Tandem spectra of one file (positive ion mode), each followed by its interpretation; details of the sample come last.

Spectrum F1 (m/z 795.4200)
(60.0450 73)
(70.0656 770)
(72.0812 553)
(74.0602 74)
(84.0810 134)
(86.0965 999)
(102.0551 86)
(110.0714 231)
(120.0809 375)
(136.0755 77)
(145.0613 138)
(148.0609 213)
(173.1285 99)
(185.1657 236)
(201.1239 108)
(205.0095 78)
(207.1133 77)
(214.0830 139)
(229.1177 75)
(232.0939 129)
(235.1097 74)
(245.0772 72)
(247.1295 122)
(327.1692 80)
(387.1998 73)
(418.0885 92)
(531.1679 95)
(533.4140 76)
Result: Low-mass fragments fit 145.0613 C5H9N2O3+, 120.0809 C8H10N+, 110.0714 C5H8N3+, 102.0551 C4H8NO2+, 86.0965 C5H12N+, 84.0810 C5H10N+, 74.0602 C3H8NO+, 72.0812 C4H10N+, 70.0656 C4H8N+, 60.0450 C2H6NO+. Often a marker: 120.0809 (phenylalanine immonium), 110.0714 (histidine immonium), 86.0965 (leucine or isoleucine immonium); isomers are possible. No confident formula. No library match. RT = 2.6 min

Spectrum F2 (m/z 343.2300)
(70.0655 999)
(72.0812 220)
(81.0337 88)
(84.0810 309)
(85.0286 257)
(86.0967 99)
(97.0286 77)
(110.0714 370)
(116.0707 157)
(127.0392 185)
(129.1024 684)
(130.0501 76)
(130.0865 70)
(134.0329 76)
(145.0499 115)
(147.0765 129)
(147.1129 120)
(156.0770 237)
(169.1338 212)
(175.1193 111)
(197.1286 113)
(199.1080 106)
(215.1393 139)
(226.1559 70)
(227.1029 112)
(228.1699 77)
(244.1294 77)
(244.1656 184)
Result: Low-mass fragments fit 147.1129 C6H15N2O2+, 147.0765 C5H11N2O3+, 130.0865 C6H12NO2+, 130.0501 C5H8NO3+, 127.0392 C6H7O3+, 116.0707 C5H10NO2+, 110.0714 C5H8N3+, 97.0286 C5H5O2+, 86.0967 C5H12N+, 85.0286 C4H5O2+, 84.0810 C5H10N+, 81.0337 C5H5O+, 72.0812 C4H10N+, 70.0655 C4H8N+. Often a marker: 110.0714 (histidine immonium), 84.0810 (lysine or pipecolate immonium), 70.0655 (proline immonium); isomers are possible. No confident formula. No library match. RT = 0.3 min

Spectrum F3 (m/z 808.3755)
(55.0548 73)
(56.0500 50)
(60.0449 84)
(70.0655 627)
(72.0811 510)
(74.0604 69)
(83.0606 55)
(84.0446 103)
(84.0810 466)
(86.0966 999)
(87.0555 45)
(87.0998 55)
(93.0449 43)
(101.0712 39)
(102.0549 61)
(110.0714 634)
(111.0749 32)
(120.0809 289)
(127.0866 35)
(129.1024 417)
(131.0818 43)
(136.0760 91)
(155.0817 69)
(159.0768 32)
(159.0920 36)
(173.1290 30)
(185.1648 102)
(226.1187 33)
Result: Low-mass fragments fit 155.0817 C7H11N2O2+, 136.0760 C8H10NO+, 120.0809 C8H10N+, 110.0714 C5H8N3+, 102.0549 C4H8NO2+, 86.0966 C5H12N+, 84.0810 C5H10N+, 84.0446 C4H6NO+, 83.0606 C4H7N2+, 74.0604 C3H8NO+, 72.0811 C4H10N+, 70.0655 C4H8N+, 60.0449 C2H6NO+, 56.0500 C3H6N+, 55.0548 C4H7+. Often a marker: 120.0809 (phenylalanine immonium), 110.0714 (histidine immonium), 86.0966 (leucine or isoleucine immonium); isomers are possible. No confident formula. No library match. RT = 4.4 min

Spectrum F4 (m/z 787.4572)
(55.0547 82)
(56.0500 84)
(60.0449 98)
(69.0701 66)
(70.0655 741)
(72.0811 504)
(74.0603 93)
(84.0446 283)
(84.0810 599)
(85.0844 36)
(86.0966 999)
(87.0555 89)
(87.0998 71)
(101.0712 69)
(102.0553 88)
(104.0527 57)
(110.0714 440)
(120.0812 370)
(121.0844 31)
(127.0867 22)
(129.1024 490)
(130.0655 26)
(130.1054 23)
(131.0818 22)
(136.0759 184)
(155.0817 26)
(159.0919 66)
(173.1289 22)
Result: Low-mass fragments fit 159.0919 C10H11N2+, 136.0759 C8H10NO+, 120.0812 C8H10N+, 110.0714 C5H8N3+, 102.0553 C4H8NO2+, 101.0712 C4H9N2O+, 87.0555 C3H7N2O+, 86.0966 C5H12N+, 84.0810 C5H10N+, 84.0446 C4H6NO+, 74.0603 C3H8NO+, 72.0811 C4H10N+, 70.0655 C4H8N+, 69.0701 C5H9+, 60.0449 C2H6NO+, 56.0500 C3H6N+, 55.0547 C4H7+. Often a marker: 136.0759 (tyrosine immonium), 120.0812 (phenylalanine immonium), 110.0714 (histidine immonium); isomers are possible. No confident formula. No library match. RT = 4.4 min

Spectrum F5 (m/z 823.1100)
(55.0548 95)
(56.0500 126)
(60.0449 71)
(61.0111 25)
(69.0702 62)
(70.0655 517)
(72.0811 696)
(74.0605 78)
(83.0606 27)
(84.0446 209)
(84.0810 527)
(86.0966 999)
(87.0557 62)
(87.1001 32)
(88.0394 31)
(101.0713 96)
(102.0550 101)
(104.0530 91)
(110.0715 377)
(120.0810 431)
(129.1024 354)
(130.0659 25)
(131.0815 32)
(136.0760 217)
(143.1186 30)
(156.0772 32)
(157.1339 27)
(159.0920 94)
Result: Low-mass fragments fit 159.0920 C10H11N2+, 136.0760 C8H10NO+, 120.0810 C8H10N+, 110.0715 C5H8N3+, 102.0550 C4H8NO2+, 101.0713 C4H9N2O+, 87.0557 C3H7N2O+, 86.0966 C5H12N+, 84.0810 C5H10N+, 84.0446 C4H6NO+, 74.0605 C3H8NO+, 72.0811 C4H10N+, 70.0655 C4H8N+, 69.0702 C5H9+, 60.0449 C2H6NO+, 56.0500 C3H6N+, 55.0548 C4H7+. Often a marker: 136.0760 (tyrosine immonium), 120.0810 (phenylalanine immonium), 110.0715 (histidine immonium); isomers are possible. No confident formula. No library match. RT = 4.8 min

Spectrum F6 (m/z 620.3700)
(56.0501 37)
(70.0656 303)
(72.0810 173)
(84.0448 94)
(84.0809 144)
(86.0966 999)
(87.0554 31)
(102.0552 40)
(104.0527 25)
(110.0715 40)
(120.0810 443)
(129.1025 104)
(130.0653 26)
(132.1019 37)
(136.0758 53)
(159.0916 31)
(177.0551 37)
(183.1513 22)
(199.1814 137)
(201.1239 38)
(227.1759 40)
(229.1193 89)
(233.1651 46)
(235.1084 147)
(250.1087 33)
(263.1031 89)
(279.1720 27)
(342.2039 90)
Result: Low-mass fragments fit 136.0758 C8H10NO+, 120.0810 C8H10N+, 86.0966 C5H12N+, 84.0809 C5H10N+, 84.0448 C4H6NO+, 72.0810 C4H10N+, 70.0656 C4H8N+. Often a marker: 120.0810 (phenylalanine immonium), 86.0966 (leucine or isoleucine immonium), 70.0656 (proline immonium); isomers are possible. Tentative formulas, best first: C36H50N3O6+ (score 0.14, explains 100%). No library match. RT = 4.0 min

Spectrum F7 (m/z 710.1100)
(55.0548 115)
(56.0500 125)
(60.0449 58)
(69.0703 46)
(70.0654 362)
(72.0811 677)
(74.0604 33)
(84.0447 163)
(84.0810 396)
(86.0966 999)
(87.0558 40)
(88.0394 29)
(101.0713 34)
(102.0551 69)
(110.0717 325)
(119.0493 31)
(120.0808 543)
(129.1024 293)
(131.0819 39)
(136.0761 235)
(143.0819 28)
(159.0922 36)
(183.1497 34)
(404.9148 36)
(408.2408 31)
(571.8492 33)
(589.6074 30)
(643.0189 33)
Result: Low-mass fragments fit 136.0761 C8H10NO+, 120.0808 C8H10N+, 110.0717 C5H8N3+, 102.0551 C4H8NO2+, 86.0966 C5H12N+, 84.0810 C5H10N+, 84.0447 C4H6NO+, 72.0811 C4H10N+, 70.0654 C4H8N+, 60.0449 C2H6NO+, 56.0500 C3H6N+, 55.0548 C4H7+. Often a marker: 136.0761 (tyrosine immonium), 120.0808 (phenylalanine immonium), 110.0717 (histidine immonium); isomers are possible. No confident formula. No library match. RT = 5.1 min

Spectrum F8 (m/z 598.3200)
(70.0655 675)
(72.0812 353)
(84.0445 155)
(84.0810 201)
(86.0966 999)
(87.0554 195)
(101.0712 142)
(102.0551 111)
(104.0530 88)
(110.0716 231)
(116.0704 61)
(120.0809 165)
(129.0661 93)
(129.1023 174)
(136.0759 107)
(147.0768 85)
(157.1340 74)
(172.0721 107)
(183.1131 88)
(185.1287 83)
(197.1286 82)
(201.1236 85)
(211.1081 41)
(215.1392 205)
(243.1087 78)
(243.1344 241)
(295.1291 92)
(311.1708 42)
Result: Tentative composition C26H44N7O9+. This ion alone may not settle the call. Confidence 0.80. RT = 2.6 min.
Fragment ions: 70.0655 C4H8N+; 72.0812 C4H10N+; 84.0445 C4H6NO+; 84.0810 C5H10N+; 86.0966 C5H12N+; 87.0554 C3H7N2O+; 101.0712 C4H9N2O+; 102.0551 C4H8NO2+; 110.0716 C5H8N3+; 116.0704 C5H10NO2+; 120.0809 C8H10N+; 129.0661 C5H9N2O2+; 136.0759 C8H10NO+; 147.0768 C5H11N2O3+; 157.1340 C8H17N2O+; 172.0721 C6H10N3O3+; 183.1131 C9H15N2O2+; 185.1287 C9H17N2O2+; 197.1286 C10H17N2O2+; 201.1236 C9H17N2O3+; 211.1081 C10H15N2O3+; 215.1392 C10H19N2O3+; 243.1344 C11H19N2O4+; 295.1291 C14H19N2O5+

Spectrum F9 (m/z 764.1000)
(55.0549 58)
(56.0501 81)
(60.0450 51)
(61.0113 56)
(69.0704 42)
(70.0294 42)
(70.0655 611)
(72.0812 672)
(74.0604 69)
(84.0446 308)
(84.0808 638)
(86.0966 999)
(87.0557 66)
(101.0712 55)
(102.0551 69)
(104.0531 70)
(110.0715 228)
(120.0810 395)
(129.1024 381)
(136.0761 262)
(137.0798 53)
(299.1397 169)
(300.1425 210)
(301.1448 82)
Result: Low-mass fragments fit 136.0761 C8H10NO+, 120.0810 C8H10N+, 110.0715 C5H8N3+, 102.0551 C4H8NO2+, 101.0712 C4H9N2O+, 87.0557 C3H7N2O+, 86.0966 C5H12N+, 84.0808 C5H10N+, 84.0446 C4H6NO+, 74.0604 C3H8NO+, 72.0812 C4H10N+, 70.0655 C4H8N+, 60.0450 C2H6NO+, 56.0501 C3H6N+, 55.0549 C4H7+. Often a marker: 136.0761 (tyrosine immonium), 120.0810 (phenylalanine immonium), 110.0715 (histidine immonium); isomers are possible. No confident formula. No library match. RT = 5.2 min

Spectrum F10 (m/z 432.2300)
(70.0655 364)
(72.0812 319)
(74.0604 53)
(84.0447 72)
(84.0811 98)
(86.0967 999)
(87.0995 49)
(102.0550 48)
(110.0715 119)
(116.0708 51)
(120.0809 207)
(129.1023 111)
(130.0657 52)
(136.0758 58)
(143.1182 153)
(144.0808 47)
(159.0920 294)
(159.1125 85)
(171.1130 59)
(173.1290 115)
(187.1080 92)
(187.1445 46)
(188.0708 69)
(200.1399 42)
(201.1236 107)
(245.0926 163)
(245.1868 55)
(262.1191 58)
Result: Low-mass fragments fit 173.1290 C8H17N2O2+, 171.1130 C8H15N2O2+, 159.0920 C10H11N2+, 143.1182 C7H15N2O+, 136.0758 C8H10NO+, 130.0657 C9H8N+, 120.0809 C8H10N+, 116.0708 C5H10NO2+, 110.0715 C5H8N3+, 86.0967 C5H12N+, 84.0811 C5H10N+, 84.0447 C4H6NO+, 74.0604 C3H8NO+, 72.0812 C4H10N+, 70.0655 C4H8N+. Often a marker: 159.0920 (tryptophan immonium), 120.0809 (phenylalanine immonium), 86.0967 (leucine or isoleucine immonium); isomers are possible. No confident formula. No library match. RT = 3.0 min

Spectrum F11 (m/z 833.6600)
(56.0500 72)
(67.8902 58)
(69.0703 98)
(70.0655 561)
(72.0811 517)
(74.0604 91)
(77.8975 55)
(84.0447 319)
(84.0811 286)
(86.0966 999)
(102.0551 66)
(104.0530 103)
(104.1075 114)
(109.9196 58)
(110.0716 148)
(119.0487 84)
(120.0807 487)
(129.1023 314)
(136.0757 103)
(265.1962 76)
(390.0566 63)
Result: Low-mass fragments fit 136.0757 C8H10NO+, 120.0807 C8H10N+, 110.0716 C5H8N3+, 104.1075 C5H14NO+, 102.0551 C4H8NO2+, 86.0966 C5H12N+, 84.0811 C5H10N+, 84.0447 C4H6NO+, 74.0604 C3H8NO+, 72.0811 C4H10N+, 70.0655 C4H8N+, 69.0703 C5H9+, 56.0500 C3H6N+. Often a marker: 120.0807 (phenylalanine immonium), 86.0966 (leucine or isoleucine immonium), 84.0811 (lysine or pipecolate immonium); isomers are possible. No confident formula. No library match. RT = 5.8 min

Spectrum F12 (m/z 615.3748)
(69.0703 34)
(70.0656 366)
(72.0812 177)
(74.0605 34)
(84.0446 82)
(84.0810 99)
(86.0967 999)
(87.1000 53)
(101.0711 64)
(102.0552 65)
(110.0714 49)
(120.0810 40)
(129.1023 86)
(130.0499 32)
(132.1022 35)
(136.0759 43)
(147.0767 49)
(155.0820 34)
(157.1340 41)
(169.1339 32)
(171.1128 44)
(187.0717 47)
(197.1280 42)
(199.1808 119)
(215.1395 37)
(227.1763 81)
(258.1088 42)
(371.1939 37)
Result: Low-mass fragments fit 102.0552 C4H8NO2+, 101.0711 C4H9N2O+, 86.0967 C5H12N+, 84.0810 C5H10N+, 84.0446 C4H6NO+, 72.0812 C4H10N+, 70.0656 C4H8N+. Often a marker: 86.0967 (leucine or isoleucine immonium), 70.0656 (proline immonium); isomers are possible. No confident formula. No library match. RT = 3.0 min

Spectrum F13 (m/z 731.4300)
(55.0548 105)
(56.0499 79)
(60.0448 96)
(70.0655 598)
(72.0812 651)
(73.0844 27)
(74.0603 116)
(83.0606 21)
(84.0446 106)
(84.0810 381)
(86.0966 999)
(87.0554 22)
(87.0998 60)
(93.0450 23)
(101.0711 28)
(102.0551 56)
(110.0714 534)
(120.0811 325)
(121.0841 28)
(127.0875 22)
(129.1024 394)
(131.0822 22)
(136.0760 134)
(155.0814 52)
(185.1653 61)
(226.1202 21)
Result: Low-mass fragments fit 136.0760 C8H10NO+, 120.0811 C8H10N+, 110.0714 C5H8N3+, 102.0551 C4H8NO2+, 86.0966 C5H12N+, 84.0810 C5H10N+, 84.0446 C4H6NO+, 74.0603 C3H8NO+, 72.0812 C4H10N+, 70.0655 C4H8N+, 60.0448 C2H6NO+, 56.0499 C3H6N+, 55.0548 C4H7+. Often a marker: 120.0811 (phenylalanine immonium), 110.0714 (histidine immonium), 86.0966 (leucine or isoleucine immonium); isomers are possible. No confident formula. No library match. RT = 4.6 min

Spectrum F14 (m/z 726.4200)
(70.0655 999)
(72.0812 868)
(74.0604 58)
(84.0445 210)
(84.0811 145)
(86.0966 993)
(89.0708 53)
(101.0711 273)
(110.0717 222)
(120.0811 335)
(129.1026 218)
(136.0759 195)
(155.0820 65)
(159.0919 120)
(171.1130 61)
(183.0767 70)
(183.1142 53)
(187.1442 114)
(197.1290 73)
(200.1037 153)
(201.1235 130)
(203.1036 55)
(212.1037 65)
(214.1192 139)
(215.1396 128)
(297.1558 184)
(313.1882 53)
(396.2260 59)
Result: Low-mass fragments fit 171.1130 C8H15N2O2+, 159.0919 C10H11N2+, 155.0820 C7H11N2O2+, 136.0759 C8H10NO+, 120.0811 C8H10N+, 101.0711 C4H9N2O+, 89.0708 C3H9N2O+, 86.0966 C5H12N+, 84.0811 C5H10N+, 84.0445 C4H6NO+, 74.0604 C3H8NO+, 72.0812 C4H10N+, 70.0655 C4H8N+. Often a marker: 136.0759 (tyrosine immonium), 120.0811 (phenylalanine immonium), 86.0966 (leucine or isoleucine immonium); isomers are possible. No confident formula. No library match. RT = 3.3 min

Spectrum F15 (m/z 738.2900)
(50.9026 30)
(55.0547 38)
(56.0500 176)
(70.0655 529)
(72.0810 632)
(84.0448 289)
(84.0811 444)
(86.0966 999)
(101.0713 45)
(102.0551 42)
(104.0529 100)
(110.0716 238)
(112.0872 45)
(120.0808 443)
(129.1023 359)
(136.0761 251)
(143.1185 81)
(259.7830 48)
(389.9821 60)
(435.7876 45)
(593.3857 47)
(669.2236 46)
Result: Low-mass fragments fit 143.1185 C7H15N2O+, 136.0761 C8H10NO+, 120.0808 C8H10N+, 110.0716 C5H8N3+, 86.0966 C5H12N+, 84.0811 C5H10N+, 84.0448 C4H6NO+, 72.0810 C4H10N+, 70.0655 C4H8N+, 56.0500 C3H6N+. Often a marker: 136.0761 (tyrosine immonium), 120.0808 (phenylalanine immonium), 110.0716 (histidine immonium); isomers are possible. Tentative formulas, best first: C38H48N3O8S2+ (score 0.14, explains 93%). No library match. RT = 5.3 min

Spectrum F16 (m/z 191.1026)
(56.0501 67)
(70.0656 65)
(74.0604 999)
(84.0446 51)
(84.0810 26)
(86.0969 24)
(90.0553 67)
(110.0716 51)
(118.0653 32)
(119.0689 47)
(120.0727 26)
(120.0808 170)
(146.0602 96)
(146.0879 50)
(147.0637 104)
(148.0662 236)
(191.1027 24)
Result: Tentative composition C7H15N2O4+. May be an in-source fragment. Confidence 0.57. RT = 1.0 min.
Fragment ions: 56.0501 C3H6N+; 70.0656 C4H8N+; 74.0604 C3H8NO+; 84.0446 C4H6NO+; 90.0553 C3H8NO2+; 191.1027 precursor

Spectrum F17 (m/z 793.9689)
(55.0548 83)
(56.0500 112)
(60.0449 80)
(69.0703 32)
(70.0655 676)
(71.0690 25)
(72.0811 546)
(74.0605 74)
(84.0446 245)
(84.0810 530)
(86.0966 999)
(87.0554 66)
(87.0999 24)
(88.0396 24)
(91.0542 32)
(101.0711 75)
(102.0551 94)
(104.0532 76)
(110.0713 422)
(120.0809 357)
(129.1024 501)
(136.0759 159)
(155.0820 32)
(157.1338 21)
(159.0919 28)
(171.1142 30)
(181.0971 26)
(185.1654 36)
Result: Low-mass fragments fit 136.0759 C8H10NO+, 120.0809 C8H10N+, 110.0713 C5H8N3+, 102.0551 C4H8NO2+, 101.0711 C4H9N2O+, 87.0554 C3H7N2O+, 86.0966 C5H12N+, 84.0810 C5H10N+, 84.0446 C4H6NO+, 74.0605 C3H8NO+, 72.0811 C4H10N+, 70.0655 C4H8N+, 60.0449 C2H6NO+, 56.0500 C3H6N+, 55.0548 C4H7+. Often a marker: 136.0759 (tyrosine immonium), 120.0809 (phenylalanine immonium), 110.0713 (histidine immonium); isomers are possible. No confident formula. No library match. RT = 4.5 min

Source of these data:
Source: Mus musculus
Acquired on: Q Exactive
Study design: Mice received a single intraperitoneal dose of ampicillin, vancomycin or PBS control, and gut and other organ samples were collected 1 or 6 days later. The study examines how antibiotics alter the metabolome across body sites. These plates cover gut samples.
Extract: methanol-water (1:1)
Method: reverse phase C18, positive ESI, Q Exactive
Dataset: ABX 3D Mouse Plates 1-16
Keywords: 3DMouse
Repository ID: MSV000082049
